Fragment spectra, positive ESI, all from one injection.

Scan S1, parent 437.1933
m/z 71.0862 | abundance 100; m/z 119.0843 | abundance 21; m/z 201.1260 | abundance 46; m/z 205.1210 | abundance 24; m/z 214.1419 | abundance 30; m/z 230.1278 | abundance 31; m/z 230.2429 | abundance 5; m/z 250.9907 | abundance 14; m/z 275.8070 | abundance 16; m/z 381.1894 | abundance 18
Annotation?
Tentatively Eplerenone, COC(=O)C1CC2=CC(=O)CCC2(C)C23OC2CC2(C)C(CCC24CCC(=O)O4)C13 (C24H30O6, [M+Na]+). This scan alone may not settle the call. Observed at 7.6 min.
Fragment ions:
  230.1278 C13H19NaO2+•
  205.1210 C13H17O2+
  71.0862 C5H11+
Candidates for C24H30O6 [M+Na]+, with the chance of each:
  Eplerenone, COC(=O)C1CC2=CC(=O)CCC2(C)C23OC2CC2(C)C(CCC24CCC(=O)O4)C13 (0.60)
  COC(=O)c1cc2c(c(C)c1C(=O)OC)C(C)=CC1C(C)(C(=O)OC)CCCC21C (0.03)
  something else (0.37)

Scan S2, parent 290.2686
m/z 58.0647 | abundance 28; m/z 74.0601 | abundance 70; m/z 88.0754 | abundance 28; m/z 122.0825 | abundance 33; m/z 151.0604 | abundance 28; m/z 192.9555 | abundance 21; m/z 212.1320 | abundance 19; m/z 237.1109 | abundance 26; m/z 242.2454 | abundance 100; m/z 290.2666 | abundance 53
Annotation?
By mass alone: 88.0754 C4H10NO+, 74.0601 C3H8NO+, 58.0647 C3H8N+. Observed at 7.6 min.

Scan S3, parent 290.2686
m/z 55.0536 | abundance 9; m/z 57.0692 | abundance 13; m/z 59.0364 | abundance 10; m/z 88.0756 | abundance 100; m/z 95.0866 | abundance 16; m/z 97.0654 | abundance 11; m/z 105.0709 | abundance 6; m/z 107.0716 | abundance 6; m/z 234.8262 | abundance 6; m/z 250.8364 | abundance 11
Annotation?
Composition C16H36NO3+; not identified further. Observed at 7.6 min.
Fragment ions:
  97.0654 C6H9O+
  88.0756 C4H10NO+
  57.0692 C4H9+
  55.0536 C4H7+
Candidates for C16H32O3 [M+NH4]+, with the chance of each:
  16-hydroxypalmitic acid, O=C(O)CCCCCCCCCCCCCCCO (0.30)
  hexadecaneperoxoic acid, CCCCCCCCCCCCCCCC(=O)OO (0.05)
  hydroxyhexadecanoate, CCCCCCCCCCCCCCC(O)C(=O)O (0.05)
  something else (0.60)

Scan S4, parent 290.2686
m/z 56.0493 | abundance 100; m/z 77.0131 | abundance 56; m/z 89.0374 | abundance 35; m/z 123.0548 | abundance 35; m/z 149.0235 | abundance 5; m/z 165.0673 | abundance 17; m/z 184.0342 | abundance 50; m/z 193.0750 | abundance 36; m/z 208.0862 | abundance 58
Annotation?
Best ion formula, uncertain: C16H36NO3+. This scan alone may not settle the call. Much of the strong signal is not assigned to this ion. Observed at 7.6 min.

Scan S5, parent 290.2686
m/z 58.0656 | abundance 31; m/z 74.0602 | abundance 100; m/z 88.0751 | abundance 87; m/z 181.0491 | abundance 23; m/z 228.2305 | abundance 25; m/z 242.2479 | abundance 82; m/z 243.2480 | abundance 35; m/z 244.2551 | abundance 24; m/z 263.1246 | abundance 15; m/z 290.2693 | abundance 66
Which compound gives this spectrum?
C16H36NO3+; most likely C16H35NO3 as [M+H]+. No structure assigned. Observed at 7.6 min.
Fragment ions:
  290.2693 precursor
  242.2479 C15H32NO+
  88.0751 C4H10NO+
  74.0602 C3H8NO+
  58.0656 C3H8N+

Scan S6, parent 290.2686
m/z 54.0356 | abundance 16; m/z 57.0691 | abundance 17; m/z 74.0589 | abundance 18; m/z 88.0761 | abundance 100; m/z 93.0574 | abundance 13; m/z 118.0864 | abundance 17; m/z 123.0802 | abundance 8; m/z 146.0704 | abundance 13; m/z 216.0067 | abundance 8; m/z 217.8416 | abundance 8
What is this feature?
C16H36NO3+; most likely C16H35NO3 as [M+H]+. No structure assigned. Observed at 7.6 min.
Fragment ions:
  123.0802 C8H11O+
  118.0864 C5H12NO2+
  88.0761 C4H10NO+
  57.0691 C4H9+
Candidates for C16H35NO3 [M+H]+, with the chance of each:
  2-[decyl-[2-(2-hydroxyethoxy)ethyl]amino]ethanol, CCCCCCCCCCN(CCO)CCOCCO (0.06)
  2-[2-hydroxyethyl(3-nonoxypropyl)amino]ethanol, CCCCCCCCCOCCCN(CCO)CCO (0.04)
  something else (0.90)

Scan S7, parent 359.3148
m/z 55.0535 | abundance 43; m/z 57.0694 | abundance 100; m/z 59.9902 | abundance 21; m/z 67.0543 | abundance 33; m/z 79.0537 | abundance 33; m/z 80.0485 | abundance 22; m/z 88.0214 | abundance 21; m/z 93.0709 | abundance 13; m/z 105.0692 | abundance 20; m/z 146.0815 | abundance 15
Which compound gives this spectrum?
Best ion formula, uncertain: C21H43O4+. Observed at 7.6 min.
Fragment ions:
  105.0692 C8H9+
  79.0537 C6H7+
  67.0543 C5H7+
  57.0694 C4H9+
  55.0535 C4H7+

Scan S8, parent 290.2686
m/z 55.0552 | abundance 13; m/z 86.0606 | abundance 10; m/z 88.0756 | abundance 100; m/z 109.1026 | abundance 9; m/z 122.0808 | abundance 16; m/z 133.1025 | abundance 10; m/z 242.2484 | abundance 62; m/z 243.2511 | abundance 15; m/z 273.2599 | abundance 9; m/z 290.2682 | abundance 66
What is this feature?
Best ion formula, uncertain: C16H36NO3+. Observed at 7.6 min.
Fragment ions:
  290.2682 precursor
  242.2484 C15H32NO+
  122.0808 C4H12NO3+
  88.0756 C4H10NO+
  86.0606 C4H8NO+
  55.0552 C4H7+
Candidates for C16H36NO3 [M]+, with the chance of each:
  dodecyl-hydroxy-bis(2-hydroxyethyl)azanium, CCCCCCCCCCCC[N+](O)(CCO)CCO (0.24)
  something else (0.76)

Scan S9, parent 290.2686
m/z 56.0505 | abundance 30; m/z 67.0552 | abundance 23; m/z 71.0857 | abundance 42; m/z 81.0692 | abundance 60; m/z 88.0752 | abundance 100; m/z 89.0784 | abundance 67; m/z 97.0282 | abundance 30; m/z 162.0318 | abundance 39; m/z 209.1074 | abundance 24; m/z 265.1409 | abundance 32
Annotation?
Best ion formula, uncertain: C16H36NO3+. Observed at 7.6 min.

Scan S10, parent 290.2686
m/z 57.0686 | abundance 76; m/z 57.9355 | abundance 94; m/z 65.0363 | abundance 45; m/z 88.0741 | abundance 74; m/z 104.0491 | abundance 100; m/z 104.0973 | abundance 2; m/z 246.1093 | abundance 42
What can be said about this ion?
Best ion formula, uncertain: C16H36NO3+. Much of the strong signal is not assigned to this ion. Observed at 7.6 min.

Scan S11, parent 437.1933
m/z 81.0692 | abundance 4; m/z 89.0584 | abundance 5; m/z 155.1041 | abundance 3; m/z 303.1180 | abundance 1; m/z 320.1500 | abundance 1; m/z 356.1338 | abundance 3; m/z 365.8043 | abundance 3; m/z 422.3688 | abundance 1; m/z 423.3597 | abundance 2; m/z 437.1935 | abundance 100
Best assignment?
Best ion formula, uncertain: C24H30NaO6+. This scan alone may not settle the call. Observed at 7.6 min.

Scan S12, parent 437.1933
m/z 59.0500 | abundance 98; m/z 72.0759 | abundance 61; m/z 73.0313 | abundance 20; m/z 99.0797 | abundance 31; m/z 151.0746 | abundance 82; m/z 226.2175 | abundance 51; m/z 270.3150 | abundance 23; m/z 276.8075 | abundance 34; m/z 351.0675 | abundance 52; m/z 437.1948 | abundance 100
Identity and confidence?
Best ion formula, uncertain: C24H30NaO6+. This scan alone may not settle the call. Observed at 7.6 min.

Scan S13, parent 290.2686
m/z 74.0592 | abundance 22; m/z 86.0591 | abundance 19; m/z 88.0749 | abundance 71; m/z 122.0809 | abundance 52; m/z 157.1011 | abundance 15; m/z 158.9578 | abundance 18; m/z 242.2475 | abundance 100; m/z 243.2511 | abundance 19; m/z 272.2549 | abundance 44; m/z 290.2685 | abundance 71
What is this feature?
C16H36NO3+; most likely C16H35NO3 as [M+H]+. No structure assigned. Observed at 7.6 min.
Fragment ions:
  290.2685 precursor
  242.2475 C15H32NO+
  122.0809 C4H12NO3+
  88.0749 C4H10NO+
  86.0591 C4H8NO+
  74.0592 C3H8NO+

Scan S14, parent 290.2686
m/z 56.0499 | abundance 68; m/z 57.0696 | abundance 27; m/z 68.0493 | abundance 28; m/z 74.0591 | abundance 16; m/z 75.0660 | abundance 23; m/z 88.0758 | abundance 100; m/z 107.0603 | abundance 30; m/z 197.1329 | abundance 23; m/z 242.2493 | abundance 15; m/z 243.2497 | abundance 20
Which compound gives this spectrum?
Composition C16H36NO3+; not identified further. Observed at 7.6 min.
Fragment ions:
  88.0758 C4H10NO+
  74.0591 C3H8NO+
  68.0493 C4H6N+
  57.0696 C4H9+
  56.0499 C3H6N+
Candidates, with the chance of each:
  16-hydroxypalmitic acid, O=C(O)CCCCCCCCCCCCCCCO as [M+NH4]+ (0.30)
  hydroxyhexadecanoate, CCCCCCCCCCCCCCC(O)C(=O)O as [M+NH4]+ (0.07)
  2-[decyl-[2-(2-hydroxyethoxy)ethyl]amino]ethanol, CCCCCCCCCCN(CCO)CCOCCO as [M+H]+ (0.03)
  something else (0.60)

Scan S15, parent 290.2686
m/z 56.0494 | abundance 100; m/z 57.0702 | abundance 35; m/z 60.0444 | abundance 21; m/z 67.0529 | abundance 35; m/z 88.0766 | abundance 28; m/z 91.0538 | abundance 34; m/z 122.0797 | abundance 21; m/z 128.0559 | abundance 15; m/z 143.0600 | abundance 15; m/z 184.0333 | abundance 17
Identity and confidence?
C16H36NO3+; most likely C16H35NO3 as [M+H]+. No structure assigned. This scan alone may not settle the call. Observed at 7.6 min.
Fragment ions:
  91.0538 C7H7+
  88.0766 C4H10NO+
  60.0444 C2H6NO+
  57.0702 C4H9+
  56.0494 C3H6N+

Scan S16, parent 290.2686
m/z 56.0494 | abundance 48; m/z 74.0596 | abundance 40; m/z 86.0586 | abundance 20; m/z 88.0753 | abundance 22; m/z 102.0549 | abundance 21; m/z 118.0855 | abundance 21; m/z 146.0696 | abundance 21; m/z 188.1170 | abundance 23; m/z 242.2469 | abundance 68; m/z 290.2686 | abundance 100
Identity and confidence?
C16H36NO3+; most likely C16H35NO3 as [M+H]+. No structure assigned. Likely class: Organonitrogen compounds. Observed at 7.6 min.
Fragment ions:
  290.2686 precursor
  242.2469 C15H32NO+
  118.0855 C5H12NO2+
  102.0549 C4H8NO2+
  88.0753 C4H10NO+
  74.0596 C3H8NO+
  56.0494 C3H6N+
Candidates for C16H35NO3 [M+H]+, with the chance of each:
  N,N-bis(2-hydroxyethyl)dodecan-1-amine oxide, CCCCCCCCCCCC[N+]([O-])(CCO)CCO (0.29)
  something else (0.71)

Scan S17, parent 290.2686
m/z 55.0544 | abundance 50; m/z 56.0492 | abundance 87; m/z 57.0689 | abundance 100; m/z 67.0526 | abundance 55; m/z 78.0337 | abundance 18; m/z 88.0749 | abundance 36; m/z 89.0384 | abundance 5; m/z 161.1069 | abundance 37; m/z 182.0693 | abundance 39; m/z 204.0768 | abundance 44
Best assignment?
C16H36NO3+; most likely C16H35NO3 as [M+H]+. No structure assigned. This scan alone may not settle the call. Observed at 7.6 min.
Fragment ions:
  88.0749 C4H10NO+
  57.0689 C4H9+
  56.0492 C3H6N+
  55.0544 C4H7+
Candidates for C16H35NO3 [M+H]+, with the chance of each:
  N,N-bis(2-hydroxyethyl)dodecan-1-amine oxide, CCCCCCCCCCCC[N+]([O-])(CCO)CCO (0.44)
  something else (0.56)

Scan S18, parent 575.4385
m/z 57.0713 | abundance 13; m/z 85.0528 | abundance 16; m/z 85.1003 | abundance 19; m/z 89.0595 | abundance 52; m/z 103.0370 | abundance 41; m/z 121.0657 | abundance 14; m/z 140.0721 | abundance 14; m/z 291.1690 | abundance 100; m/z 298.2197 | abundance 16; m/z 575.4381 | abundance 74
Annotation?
By mass alone: 89.0595 C4H9O2+, 85.1003 C6H13+. Often a marker: 89.0595 (polyethylene glycol unit); isomers are possible. Observed at 7.7 min.

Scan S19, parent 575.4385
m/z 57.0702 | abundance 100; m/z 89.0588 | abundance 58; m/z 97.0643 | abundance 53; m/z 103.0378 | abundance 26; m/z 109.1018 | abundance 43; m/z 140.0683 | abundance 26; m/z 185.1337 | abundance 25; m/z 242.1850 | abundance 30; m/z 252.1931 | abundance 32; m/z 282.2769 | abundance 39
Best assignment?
By mass alone: 109.1018 C8H13+, 89.0588 C4H9O2+, 57.0702 C4H9+. Often a marker: 89.0588 (polyethylene glycol unit); isomers are possible. Observed at 7.7 min.

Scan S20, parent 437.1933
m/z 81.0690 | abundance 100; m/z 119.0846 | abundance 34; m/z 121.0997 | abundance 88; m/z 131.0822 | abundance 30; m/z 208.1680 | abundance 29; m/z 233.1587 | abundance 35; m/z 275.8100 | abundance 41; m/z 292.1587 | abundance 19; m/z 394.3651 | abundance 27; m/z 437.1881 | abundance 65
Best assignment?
By mass alone: 119.0846 C9H11+, 81.0690 C6H9+. Observed at 7.7 min.

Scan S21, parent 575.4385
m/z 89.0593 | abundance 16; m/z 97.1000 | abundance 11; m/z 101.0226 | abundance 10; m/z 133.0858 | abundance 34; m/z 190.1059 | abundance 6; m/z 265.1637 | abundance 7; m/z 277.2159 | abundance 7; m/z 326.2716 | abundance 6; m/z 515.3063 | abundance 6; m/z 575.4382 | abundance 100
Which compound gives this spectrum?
By mass alone: 101.0226 C4H5O3+, 89.0593 C4H9O2+. Often a marker: 89.0593 (polyethylene glycol unit); isomers are possible. Observed at 7.7 min.

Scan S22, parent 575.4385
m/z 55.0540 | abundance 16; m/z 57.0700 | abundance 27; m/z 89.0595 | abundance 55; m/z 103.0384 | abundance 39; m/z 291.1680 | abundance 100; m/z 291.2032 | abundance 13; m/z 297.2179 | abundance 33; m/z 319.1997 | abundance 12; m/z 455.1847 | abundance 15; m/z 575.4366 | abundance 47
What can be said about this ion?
By mass alone: 103.0384 C4H7O3+, 89.0595 C4H9O2+, 57.0700 C4H9+, 55.0540 C4H7+. Often a marker: 89.0595 (polyethylene glycol unit); isomers are possible. Observed at 7.7 min.

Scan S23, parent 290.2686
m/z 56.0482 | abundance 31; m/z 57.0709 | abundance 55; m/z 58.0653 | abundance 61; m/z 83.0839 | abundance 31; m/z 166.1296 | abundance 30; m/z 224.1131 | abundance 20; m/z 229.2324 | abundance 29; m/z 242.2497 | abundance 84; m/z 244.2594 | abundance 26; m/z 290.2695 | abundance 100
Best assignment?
Best ion formula, uncertain: C16H36NO3+. Observed at 7.7 min.

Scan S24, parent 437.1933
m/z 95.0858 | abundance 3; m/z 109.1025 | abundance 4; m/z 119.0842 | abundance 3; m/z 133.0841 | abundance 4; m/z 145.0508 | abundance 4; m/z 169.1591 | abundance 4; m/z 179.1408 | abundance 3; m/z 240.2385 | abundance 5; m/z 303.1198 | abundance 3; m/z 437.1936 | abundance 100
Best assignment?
Best ion formula, uncertain: C24H30NaO6+. This scan alone may not settle the call. Observed at 7.7 min.

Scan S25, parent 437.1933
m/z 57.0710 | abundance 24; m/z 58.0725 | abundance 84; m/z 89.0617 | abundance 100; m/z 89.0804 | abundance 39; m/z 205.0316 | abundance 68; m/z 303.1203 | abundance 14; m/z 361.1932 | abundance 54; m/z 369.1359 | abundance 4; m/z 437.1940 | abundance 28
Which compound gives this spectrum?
Best ion formula, uncertain: C24H30NaO6+. This scan alone may not settle the call. Much of the strong signal is not assigned to this ion. Observed at 7.7 min.

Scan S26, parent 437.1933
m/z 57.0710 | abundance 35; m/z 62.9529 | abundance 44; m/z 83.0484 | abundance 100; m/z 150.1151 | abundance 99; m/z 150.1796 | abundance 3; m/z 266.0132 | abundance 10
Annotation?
Best ion formula, uncertain: C24H30NaO6+. This scan alone may not settle the call. Much of the strong signal is not assigned to this ion. Observed at 7.7 min.

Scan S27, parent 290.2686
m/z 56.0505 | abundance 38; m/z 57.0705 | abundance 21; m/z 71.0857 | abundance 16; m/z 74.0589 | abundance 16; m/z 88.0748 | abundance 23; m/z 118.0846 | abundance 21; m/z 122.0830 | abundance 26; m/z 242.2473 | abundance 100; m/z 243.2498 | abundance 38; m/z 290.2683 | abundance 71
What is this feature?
Composition C16H36NO3+; not identified further. This scan alone may not settle the call. Observed at 7.7 min.

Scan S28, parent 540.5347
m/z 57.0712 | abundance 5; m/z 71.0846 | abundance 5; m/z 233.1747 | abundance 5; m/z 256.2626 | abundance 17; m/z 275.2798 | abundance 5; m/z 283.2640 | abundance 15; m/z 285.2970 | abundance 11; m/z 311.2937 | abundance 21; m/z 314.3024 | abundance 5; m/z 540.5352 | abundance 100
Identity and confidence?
Composition C34H70NO3+; not identified further. Observed at 7.7 min.

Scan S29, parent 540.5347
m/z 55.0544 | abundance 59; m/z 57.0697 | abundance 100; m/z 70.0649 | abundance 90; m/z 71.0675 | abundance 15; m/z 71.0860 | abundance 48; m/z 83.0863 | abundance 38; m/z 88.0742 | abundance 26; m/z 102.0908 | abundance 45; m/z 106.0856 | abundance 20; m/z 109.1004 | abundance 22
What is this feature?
Composition C34H70NO3+; not identified further. This scan alone may not settle the call. Observed at 7.7 min.
Fragment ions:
  109.1004 C8H13+
  106.0856 C4H12NO2+
  102.0908 C5H12NO+
  83.0863 C6H11+
  71.0860 C5H11+
  70.0649 C4H8N+
  57.0697 C4H9+
  55.0544 C4H7+
Candidates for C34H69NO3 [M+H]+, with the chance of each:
  N-[(2S,3S,5S)-3,5-dihydroxyoctadecan-2-yl]hexadecanamide, CCCCCCCCCCCCCCCC(=O)NC(C)C(O)CC(O)CCCCCCCCCCCCC (0.04)
  N-[(2S,3S,4R)-3,4-dihydroxyoctadecan-2-yl]hexadecanamide, CCCCCCCCCCCCCCCC(=O)NC(C)C(O)C(O)CCCCCCCCCCCCCC (0.03)
  N-[(2R,4R)-1,4-dihydroxyoctadecan-2-yl]hexadecanamide, CCCCCCCCCCCCCCCC(=O)NC(CO)CC(O)CCCCCCCCCCCCCC (0.03)
  something else (0.90)

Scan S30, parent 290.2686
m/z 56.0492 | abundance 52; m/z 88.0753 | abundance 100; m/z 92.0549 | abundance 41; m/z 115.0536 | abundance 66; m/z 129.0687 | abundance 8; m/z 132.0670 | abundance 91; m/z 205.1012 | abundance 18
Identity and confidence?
Composition C16H36NO3+; not identified further. Observed at 7.7 min.

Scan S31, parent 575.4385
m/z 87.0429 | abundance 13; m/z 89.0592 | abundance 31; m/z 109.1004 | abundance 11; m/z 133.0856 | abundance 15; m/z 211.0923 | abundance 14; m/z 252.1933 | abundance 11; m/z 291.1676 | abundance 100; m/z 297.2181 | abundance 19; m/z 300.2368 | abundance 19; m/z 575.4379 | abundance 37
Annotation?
By mass alone: 109.1004 C8H13+, 89.0592 C4H9O2+. Often a marker: 89.0592 (polyethylene glycol unit); isomers are possible. Observed at 7.7 min.

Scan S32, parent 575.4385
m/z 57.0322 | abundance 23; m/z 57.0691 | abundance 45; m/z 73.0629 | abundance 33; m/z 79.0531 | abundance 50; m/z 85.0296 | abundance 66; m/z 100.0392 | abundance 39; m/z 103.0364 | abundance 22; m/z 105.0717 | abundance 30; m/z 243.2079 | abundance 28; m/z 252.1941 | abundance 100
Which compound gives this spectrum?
By mass alone: 100.0392 C4H6NO2+, 57.0691 C4H9+. Observed at 7.7 min.

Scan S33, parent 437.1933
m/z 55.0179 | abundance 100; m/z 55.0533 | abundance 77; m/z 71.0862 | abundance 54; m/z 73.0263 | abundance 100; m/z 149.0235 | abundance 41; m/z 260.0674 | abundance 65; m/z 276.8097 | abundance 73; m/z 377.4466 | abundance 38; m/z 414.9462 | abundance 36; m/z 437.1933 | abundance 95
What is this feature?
Best ion formula, uncertain: C24H30NaO6+. This scan alone may not settle the call. Observed at 7.7 min.
Fragment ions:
  437.1933 precursor
  260.0674 C14H12O5+•
  149.0235 C8H5O3+
  71.0862 C5H11+
  55.0533 C4H7+
  55.0179 C3H3O+

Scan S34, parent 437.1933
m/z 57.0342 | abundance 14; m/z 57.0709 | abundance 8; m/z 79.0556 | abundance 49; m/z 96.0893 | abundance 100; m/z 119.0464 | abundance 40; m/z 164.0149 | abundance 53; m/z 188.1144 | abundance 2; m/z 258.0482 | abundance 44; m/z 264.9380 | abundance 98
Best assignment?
Best ion formula, uncertain: C24H30NaO6+. This scan alone may not settle the call. Much of the strong signal is not assigned to this ion. Observed at 7.7 min.

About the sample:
Source: Tunicata
Instrument: 6545 Q-TOF LC/MS
Study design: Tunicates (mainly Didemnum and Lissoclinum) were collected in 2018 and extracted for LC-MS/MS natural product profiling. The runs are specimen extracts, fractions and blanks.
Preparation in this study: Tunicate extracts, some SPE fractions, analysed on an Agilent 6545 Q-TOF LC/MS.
Method: Agilent 6545 Q-TOF LC/MS
Material: tunicate
Data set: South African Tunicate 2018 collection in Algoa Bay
